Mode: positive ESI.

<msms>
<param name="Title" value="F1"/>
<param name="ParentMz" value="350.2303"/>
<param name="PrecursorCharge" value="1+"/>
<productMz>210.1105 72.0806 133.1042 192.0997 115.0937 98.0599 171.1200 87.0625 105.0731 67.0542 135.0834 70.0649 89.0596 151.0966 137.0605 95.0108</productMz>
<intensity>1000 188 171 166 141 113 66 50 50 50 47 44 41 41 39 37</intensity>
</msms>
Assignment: Tentative composition C18H33NNaO4+. Confidence 0.54. Retention 12.0 min.
Peak assignments: 210.1105: C9H17NNaO3+; 192.0997: C9H15NNaO2+; 151.0966: C6H15O4+; 98.0599: C5H8NO+; 72.0806: C4H10N+; 70.0649: C4H8N+; 67.0542: C5H7+

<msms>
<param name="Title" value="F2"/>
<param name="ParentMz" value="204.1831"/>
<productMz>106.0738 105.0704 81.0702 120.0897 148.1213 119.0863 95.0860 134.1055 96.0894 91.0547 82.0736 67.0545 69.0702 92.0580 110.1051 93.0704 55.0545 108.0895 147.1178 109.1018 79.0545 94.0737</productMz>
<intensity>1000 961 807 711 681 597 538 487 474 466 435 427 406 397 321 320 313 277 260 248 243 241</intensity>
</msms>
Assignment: Composition C15H23+; not identified further. The selected precursor is its M+1 isotope peak. Retention 11.9 min.

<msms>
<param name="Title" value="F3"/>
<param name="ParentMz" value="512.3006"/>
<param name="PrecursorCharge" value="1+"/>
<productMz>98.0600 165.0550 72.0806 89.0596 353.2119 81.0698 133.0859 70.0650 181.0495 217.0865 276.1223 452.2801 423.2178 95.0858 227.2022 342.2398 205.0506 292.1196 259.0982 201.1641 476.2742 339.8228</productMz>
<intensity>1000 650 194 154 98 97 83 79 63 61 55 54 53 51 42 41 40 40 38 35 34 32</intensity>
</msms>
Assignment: Tentative composition C30H42NO6+. Confidence 0.60. Retention 12.3 min.
Possible structures for C30H41NO6 [M+H]+ (probability): CC(C=CC1CC2(CO2)CC(C)(C)O1)=CCC1CCC(NC(=O)C=CC(C)OC(=O)c2ccco2)CC1 (17%); CCCc1c(CCC(=O)OCC)cccc1OCCCOc1cc(O)c(C(=O)C=CN(C)C)cc1CC (6%); something else (77%)
Peak assignments: 452.2801: C28H38NO4+; 423.2178: C26H31O5+; 353.2119: C23H29O3+; 276.1223: C15H18NO4+; 217.0865: C13H13O3+; 181.0495: C9H9O4+; 165.0550: C9H9O3+; 98.0600: C5H8NO+; 95.0858: C7H11+; 81.0698: C6H9+; 72.0806: C4H10N+; 70.0650: C4H8N+

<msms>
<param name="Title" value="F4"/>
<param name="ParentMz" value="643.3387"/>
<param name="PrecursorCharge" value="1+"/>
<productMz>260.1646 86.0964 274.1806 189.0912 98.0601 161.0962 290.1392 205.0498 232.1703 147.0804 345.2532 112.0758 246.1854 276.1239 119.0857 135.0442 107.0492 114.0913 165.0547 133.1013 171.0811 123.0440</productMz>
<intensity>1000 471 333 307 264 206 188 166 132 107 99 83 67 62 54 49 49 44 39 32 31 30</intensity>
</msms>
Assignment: Tentative composition C38H47N2O7+. This scan alone may not settle the call. Confidence 0.75. Retention 12.0 min.
Peak assignments: 345.2532: C21H33N2O2+; 290.1392: C16H20NO4+; 276.1239: C15H18NO4+; 274.1806: C17H24NO2+; 260.1646: C16H22NO2+; 246.1854: C16H24NO+; 232.1703: C15H22NO+; 205.0498: C11H9O4+; 189.0912: C12H13O2+; 161.0962: C11H13O+; 147.0804: C10H11O+; 135.0442: C8H7O2+; 119.0857: C9H11+; 114.0913: C6H12NO+; 112.0758: C6H10NO+; 107.0492: C7H7O+; 98.0601: C5H8NO+; 86.0964: C5H12N+

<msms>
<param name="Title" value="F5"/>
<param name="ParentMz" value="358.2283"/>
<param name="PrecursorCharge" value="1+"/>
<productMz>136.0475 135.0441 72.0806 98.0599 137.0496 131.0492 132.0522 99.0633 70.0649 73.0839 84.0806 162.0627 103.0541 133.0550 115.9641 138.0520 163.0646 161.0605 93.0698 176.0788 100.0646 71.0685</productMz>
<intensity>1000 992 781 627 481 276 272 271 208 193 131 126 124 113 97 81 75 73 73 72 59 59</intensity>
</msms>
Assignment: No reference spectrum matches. No confident formula. By mass alone: 103.0541 C8H7+, 98.0599 C5H8NO+, 93.0698 C7H9+, 84.0806 C5H10N+, 72.0806 C4H10N+, 70.0649 C4H8N+. Possible markers: 70.0649 (proline immonium). Retention 12.3 min.

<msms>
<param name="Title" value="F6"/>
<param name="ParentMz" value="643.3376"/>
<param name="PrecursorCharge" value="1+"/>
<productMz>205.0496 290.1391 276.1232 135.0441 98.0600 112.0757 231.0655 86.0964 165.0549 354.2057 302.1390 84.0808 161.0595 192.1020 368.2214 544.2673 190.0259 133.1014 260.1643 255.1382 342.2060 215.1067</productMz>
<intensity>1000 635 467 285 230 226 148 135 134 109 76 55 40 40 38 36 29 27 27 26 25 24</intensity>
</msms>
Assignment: C38H47N2O7+; most likely C38H46N2O7 as [M+H]+. No structure assigned. Confidence 0.77. Retention 12.4 min.
Peak assignments: 354.2057: C22H28NO3+; 302.1390: C17H20NO4+; 290.1391: C16H20NO4+; 276.1232: C15H18NO4+; 231.0655: C13H11O4+; 205.0496: C11H9O4+; 192.1020: C11H14NO2+; 165.0549: C9H9O3+; 161.0595: C10H9O2+; 135.0441: C8H7O2+; 112.0757: C6H10NO+; 98.0600: C5H8NO+; 86.0964: C5H12N+; 84.0808: C5H10N+

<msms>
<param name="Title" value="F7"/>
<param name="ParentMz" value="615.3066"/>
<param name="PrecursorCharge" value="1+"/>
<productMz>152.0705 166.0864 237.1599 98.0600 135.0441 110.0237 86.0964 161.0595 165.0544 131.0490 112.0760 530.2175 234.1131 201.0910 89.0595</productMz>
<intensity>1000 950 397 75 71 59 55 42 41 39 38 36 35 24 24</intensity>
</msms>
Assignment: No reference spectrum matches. Candidate ion formulas, none certain: C36H43N2O7+, score 0.24. By mass alone: 166.0864 C9H12NO2+, 152.0705 C8H10NO2+, 110.0237 C5H4NO2+, 98.0600 C5H8NO+, 86.0964 C5H12N+. Retention 12.2 min.

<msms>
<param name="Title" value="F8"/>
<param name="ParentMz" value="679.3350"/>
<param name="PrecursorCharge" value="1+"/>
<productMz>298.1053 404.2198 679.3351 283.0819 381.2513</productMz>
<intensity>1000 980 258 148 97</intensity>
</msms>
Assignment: C39H48N2NaO7+; most likely C39H48N2O7 as [M+Na]+. No structure assigned. Confidence 0.86. Retention 12.2 min.
Possible structures for C39H48N2O7 [M+Na]+ (probability): CNC1C=CC2C(CC=CC2c2cc(C3CCC4C(O)CC(c5c(CO)c(O)c(O)c(OC)c5CC5=CN=CC5)OC4C3)ccc2O)C1 (57%); something else (43%)
Peak assignments: 679.3351: C39H48N2NaO7+ (precursor); 404.2198: C24H31NNaO3+; 381.2513: C22H34N2NaO2+; 298.1053: C15H17NNaO4+; 283.0819: C13H15O7+

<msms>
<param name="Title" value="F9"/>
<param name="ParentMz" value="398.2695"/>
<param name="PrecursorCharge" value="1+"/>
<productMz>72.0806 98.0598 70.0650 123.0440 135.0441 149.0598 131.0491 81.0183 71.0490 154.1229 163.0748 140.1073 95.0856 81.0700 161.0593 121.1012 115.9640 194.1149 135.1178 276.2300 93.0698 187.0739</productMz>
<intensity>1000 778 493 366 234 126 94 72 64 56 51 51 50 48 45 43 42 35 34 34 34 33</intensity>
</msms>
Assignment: Tentative composition C25H36NO3+. Confidence 0.82. Retention 11.9 min.
Peak assignments: 163.0748: C10H11O2+; 161.0593: C10H9O2+; 154.1229: C9H16NO+; 149.0598: C9H9O2+; 140.1073: C8H14NO+; 135.0441: C8H7O2+; 131.0491: C9H7O+; 123.0440: C7H7O2+; 121.1012: C9H13+; 98.0598: C5H8NO+; 95.0856: C7H11+; 81.0700: C6H9+; 72.0806: C4H10N+; 71.0490: C4H7O+; 70.0650: C4H8N+

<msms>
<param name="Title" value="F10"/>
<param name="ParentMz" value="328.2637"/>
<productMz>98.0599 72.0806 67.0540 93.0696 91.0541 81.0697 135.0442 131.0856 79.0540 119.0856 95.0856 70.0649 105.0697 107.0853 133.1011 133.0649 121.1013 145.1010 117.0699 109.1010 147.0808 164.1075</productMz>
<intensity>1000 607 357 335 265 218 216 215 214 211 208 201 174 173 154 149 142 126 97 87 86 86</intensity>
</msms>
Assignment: A weak lead: FA 18:5 amide of pyrrolidine, C22H33NO, [M+H]+. Confidence 0.69. Retention 11.9 min.
Peak assignments: 164.1075: C10H14NO+; 147.0808: C10H11O+; 145.1010: C11H13+; 133.1011: C10H13+; 133.0649: C9H9O+; 131.0856: C10H11+; 121.1013: C9H13+; 119.0856: C9H11+; 117.0699: C9H9+; 109.1010: C8H13+; 107.0853: C8H11+; 105.0697: C8H9+; 98.0599: C5H8NO+; 95.0856: C7H11+; 93.0696: C7H9+; 91.0541: C7H7+; 81.0697: C6H9+; 79.0540: C6H7+; 72.0806: C4H10N+; 70.0649: C4H8N+; 67.0540: C5H7+

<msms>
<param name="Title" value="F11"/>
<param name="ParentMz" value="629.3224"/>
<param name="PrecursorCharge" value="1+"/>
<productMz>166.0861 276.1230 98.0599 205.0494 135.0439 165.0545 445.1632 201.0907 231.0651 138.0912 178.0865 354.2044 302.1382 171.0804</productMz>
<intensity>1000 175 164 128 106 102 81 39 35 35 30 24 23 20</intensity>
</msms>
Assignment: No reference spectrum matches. Candidate ion formulas, none certain: C37H45N2O7+, score 0.18. By mass alone: 98.0599 C5H8NO+. Retention 12.0 min.

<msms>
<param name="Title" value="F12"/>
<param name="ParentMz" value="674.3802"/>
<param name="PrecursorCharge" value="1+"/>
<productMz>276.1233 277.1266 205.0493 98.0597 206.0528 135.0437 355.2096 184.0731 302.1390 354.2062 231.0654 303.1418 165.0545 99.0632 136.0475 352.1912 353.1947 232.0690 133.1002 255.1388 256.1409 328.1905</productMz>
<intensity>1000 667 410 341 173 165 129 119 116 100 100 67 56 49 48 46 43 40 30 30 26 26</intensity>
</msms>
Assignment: Tentatively CNC1C=CC2C(CC=CC2c2cc(C3CCC4C(O)CC(c5c(CO)c(O)c(O)c(OC)c5CC5=CN=CC5)OC4C3)ccc2O)C1 (C39H48N2O7, [M+NH4]+). Likely class: Diarylheptanoids. This ion alone may not settle the call. Confidence 0.54. Retention 12.1 min.
Peak assignments: 355.2096: C17H29N3O5+•; 354.2062: C22H28NO3+; 353.1947: C19H29O6+; 352.1912: C22H26NO3+; 302.1390: C17H20NO4+; 276.1233: C15H18NO4+; 231.0654: C13H11O4+; 205.0493: C11H9O4+; 184.0731: C9H12O4+•; 165.0545: C9H9O3+; 135.0437: C8H7O2+; 98.0597: C5H8NO+

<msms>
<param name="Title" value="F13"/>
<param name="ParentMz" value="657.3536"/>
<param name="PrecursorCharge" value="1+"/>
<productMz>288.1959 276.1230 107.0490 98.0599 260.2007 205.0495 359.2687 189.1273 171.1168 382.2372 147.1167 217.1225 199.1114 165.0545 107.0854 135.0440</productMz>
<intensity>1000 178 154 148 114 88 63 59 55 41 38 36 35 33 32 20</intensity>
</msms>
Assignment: Tentatively CNC1C=CC2C(CC=CC2c2cc(C3CCC4C(O)CC(c5c(CO)c(O)c(O)c(OC)c5CC5=CN=CC5)OC4C3)ccc2O)C1 (C39H48N2O7, [M+H]+). Likely class: Diarylheptanoids. This ion alone may not settle the call. Confidence 0.54. Retention 12.2 min.
Peak assignments: 382.2372: C24H32NO3+; 359.2687: C22H35N2O2+; 288.1959: C18H26NO2+; 276.1230: C15H18NO4+; 260.2007: C17H26NO+; 205.0495: C11H9O4+; 189.1273: C13H17O+; 171.1168: C13H15+; 107.0490: C7H7O+; 98.0599: C5H8NO+

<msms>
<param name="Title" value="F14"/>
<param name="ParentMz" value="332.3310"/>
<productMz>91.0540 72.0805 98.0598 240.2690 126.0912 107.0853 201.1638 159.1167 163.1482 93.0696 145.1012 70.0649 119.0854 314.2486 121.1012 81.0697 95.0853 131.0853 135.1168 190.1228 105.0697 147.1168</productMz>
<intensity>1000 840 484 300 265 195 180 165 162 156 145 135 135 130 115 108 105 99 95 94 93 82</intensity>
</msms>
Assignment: Tentatively Benzyl-dimethyl-tetradecylammonium, CCCCCCCCCCCCCC[N+](C)(C)Cc1ccccc1 or a related isomer (C23H42N, [M]+). Confidence 0.58. Retention 12.0 min.
Possible structures for C23H42N [M]+ (probability): Benzyl-dimethyl-tetradecylammonium, CCCCCCCCCCCCCC[N+](C)(C)Cc1ccccc1 (58%); something else (42%)
Peak assignments: 240.2690: C16H34N+; 163.1482: C12H19+; 159.1167: C12H15+; 147.1168: C11H15+; 145.1012: C11H13+; 135.1168: C10H15+; 131.0853: C10H11+; 121.1012: C9H13+; 119.0854: C9H11+; 107.0853: C8H11+; 105.0697: C8H9+; 95.0853: C7H11+; 93.0696: C7H9+; 91.0540: C7H7+; 81.0697: C6H9+; 72.0805: C4H10N+; 70.0649: C4H8N+

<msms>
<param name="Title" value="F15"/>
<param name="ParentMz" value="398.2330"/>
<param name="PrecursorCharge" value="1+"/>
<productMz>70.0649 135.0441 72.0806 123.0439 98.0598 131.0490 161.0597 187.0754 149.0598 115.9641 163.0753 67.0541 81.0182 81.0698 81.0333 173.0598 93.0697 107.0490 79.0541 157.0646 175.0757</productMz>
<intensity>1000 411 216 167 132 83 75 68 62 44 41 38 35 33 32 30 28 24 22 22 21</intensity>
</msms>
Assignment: Tentative composition C24H32NO4+. Confidence 0.83. Retention 12.1 min.
Peak assignments: 187.0754: C12H11O2+; 163.0753: C10H11O2+; 161.0597: C10H9O2+; 149.0598: C9H9O2+; 135.0441: C8H7O2+; 131.0490: C9H7O+; 123.0439: C7H7O2+; 98.0598: C5H8NO+; 72.0806: C4H10N+; 70.0649: C4H8N+

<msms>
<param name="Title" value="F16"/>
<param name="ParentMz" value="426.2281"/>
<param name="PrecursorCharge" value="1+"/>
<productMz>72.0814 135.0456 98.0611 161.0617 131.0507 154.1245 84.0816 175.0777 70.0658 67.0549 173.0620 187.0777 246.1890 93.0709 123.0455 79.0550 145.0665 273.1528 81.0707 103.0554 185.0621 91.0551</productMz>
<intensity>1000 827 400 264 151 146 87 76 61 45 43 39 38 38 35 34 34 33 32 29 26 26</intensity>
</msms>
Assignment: Tentative composition C25H32NO5+. This scan alone may not settle the call. Retention 11.9 min.

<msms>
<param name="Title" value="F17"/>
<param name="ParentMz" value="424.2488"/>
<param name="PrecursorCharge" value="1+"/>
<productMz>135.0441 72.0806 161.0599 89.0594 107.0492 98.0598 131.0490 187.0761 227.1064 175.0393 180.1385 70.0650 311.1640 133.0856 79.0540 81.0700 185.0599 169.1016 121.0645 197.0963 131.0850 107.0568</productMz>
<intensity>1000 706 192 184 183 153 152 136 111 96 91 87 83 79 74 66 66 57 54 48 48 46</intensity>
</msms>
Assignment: Tentative composition C26H34NO4+. Confidence 0.61. Retention 12.0 min.
Peak assignments: 311.1640: C20H23O3+; 227.1064: C15H15O2+; 197.0963: C14H13O+; 187.0761: C12H11O2+; 185.0599: C12H9O2+; 180.1385: C11H18NO+; 175.0393: C10H7O3+; 169.1016: C13H13+; 161.0599: C10H9O2+; 135.0441: C8H7O2+; 131.0850: C10H11+; 131.0490: C9H7O+; 121.0645: C8H9O+; 107.0492: C7H7O+; 98.0598: C5H8NO+; 81.0700: C6H9+; 79.0540: C6H7+; 72.0806: C4H10N+; 70.0650: C4H8N+

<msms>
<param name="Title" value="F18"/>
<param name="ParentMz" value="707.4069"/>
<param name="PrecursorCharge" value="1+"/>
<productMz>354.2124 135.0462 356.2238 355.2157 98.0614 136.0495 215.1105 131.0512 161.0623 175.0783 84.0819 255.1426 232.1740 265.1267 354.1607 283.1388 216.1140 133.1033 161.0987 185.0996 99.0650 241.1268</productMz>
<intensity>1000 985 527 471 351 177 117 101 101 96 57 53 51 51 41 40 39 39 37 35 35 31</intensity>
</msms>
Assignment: Tentative composition C44H55N2O6+. This ion alone may not settle the call. Retention 12.3 min.

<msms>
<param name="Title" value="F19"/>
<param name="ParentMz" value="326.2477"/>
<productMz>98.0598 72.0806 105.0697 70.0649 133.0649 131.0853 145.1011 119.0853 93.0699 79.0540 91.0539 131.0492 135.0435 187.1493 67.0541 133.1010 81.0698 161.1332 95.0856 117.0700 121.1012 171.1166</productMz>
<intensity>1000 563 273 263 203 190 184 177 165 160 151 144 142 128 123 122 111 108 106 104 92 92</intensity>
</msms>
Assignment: A weak lead: FA 18:6 amide of pyrrolidine, C22H31NO, [M+H]+. Confidence 0.80. Retention 12.3 min.
Peak assignments: 171.1166: C13H15+; 161.1332: C12H17+; 145.1011: C11H13+; 133.1010: C10H13+; 133.0649: C9H9O+; 131.0853: C10H11+; 131.0492: C9H7O+; 121.1012: C9H13+; 119.0853: C9H11+; 117.0700: C9H9+; 105.0697: C8H9+; 98.0598: C5H8NO+; 95.0856: C7H11+; 93.0699: C7H9+; 91.0539: C7H7+; 81.0698: C6H9+; 79.0540: C6H7+; 72.0806: C4H10N+; 70.0649: C4H8N+; 67.0541: C5H7+

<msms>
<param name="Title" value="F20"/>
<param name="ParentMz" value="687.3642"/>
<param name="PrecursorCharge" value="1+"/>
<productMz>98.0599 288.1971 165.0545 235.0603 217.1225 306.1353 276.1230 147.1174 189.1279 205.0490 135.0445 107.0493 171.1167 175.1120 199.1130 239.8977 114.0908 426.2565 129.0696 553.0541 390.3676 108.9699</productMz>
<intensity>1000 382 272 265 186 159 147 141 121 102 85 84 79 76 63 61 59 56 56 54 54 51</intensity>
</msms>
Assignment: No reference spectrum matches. No confident formula. By mass alone: 171.1167 C13H15+, 129.0696 C10H9+, 107.0493 C7H7O+, 98.0599 C5H8NO+. Retention 12.1 min.

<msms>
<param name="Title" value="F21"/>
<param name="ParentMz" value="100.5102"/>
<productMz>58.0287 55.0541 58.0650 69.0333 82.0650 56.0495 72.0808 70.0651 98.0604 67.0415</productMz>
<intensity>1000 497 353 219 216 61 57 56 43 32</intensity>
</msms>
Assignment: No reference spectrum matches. No confident formula. Retention 12.3 min.

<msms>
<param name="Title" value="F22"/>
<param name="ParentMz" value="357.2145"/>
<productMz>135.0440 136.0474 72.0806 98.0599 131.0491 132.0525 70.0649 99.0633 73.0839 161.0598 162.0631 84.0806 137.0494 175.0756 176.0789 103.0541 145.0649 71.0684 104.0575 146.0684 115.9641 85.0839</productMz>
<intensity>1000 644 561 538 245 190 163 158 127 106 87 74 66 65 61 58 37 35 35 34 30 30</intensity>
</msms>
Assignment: Tentative composition C16H29N4O5+. This spectrum alone may not be enough to confirm it. Confidence 0.58. Retention 12.3 min.
Peak assignments: 175.0756: C11H11O2+; 161.0598: C10H9O2+; 135.0440: C8H7O2+; 131.0491: C9H7O+; 103.0541: C8H7+; 98.0599: C5H8NO+; 84.0806: C5H10N+; 72.0806: C4H10N+; 70.0649: C4H8N+

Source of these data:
Organism or sample type: Piper
Instrument: Orbitrap ID-X
Preparation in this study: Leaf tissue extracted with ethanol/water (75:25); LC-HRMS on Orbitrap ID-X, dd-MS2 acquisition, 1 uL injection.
Method: LC-HRMS Orbitrap ID-X, dd-MS2, 1 uL injection
Extract: ethanol/water 75:25
Material: leaf
Data set: Piper Plants LC-HRMS Screening
Repository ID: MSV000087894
